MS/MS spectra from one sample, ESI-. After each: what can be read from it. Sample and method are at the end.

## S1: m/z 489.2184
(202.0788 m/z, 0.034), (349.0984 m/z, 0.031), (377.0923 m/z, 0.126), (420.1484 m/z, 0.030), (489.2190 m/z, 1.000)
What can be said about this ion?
Likely formula C32H30N2O3 ([M-H]-, ion C32H29N2O3-). Class: Prenol lipids. This scan alone may not settle the call. Estimated probability 0.91.
Ranked candidates for C32H30N2O3 [M-H]-: 25% Terrequinone A, C=CC(C)(C)c1[nH]c2ccccc2c1C1=C(O)C(CC=C(C)C)=C(c2c[nH]c3ccccc23)C(=O)C1=O | 6% C=CC(C)(C)c1[nH]c2ccccc2c1C1=C(CC=C(C)C)C(O)=C(c2c[nH]c3ccccc23)C(=O)C1=O | 6% C=CC(C)(C)n1cc(C2=C(O)C(=O)C(c3c[nH]c4ccccc34)=C(CC=C(C)C)C2=O)c2ccccc21 (in silico) | 63% something else
Fragment ions: 349.0984 = C23H13N2O2- loss of C9H16O | 377.0923 = C24H13N2O3- loss of C8H16 | 420.1484 = C27H20N2O3-• | 489.2190 = C32H29N2O3- (precursor)

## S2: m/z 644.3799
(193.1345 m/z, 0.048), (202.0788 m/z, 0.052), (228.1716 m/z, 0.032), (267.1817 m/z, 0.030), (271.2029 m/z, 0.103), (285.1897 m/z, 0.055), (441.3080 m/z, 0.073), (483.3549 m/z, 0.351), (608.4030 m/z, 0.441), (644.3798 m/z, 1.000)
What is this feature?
Losses from the precursor: HCl to 608.4030. No confident formula. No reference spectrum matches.

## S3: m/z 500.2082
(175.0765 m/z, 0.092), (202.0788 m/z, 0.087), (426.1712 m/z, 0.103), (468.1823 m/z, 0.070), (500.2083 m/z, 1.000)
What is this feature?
Tentative composition C30H30NO6-. Estimated probability 0.62.
Fragment ions: 175.0765 = C11H11O2- | 426.1712 = C27H24NO4- loss of C3H6O2 | 468.1823 = C29H26NO5- loss of CH4O | 500.2083 = C30H30NO6- (precursor)
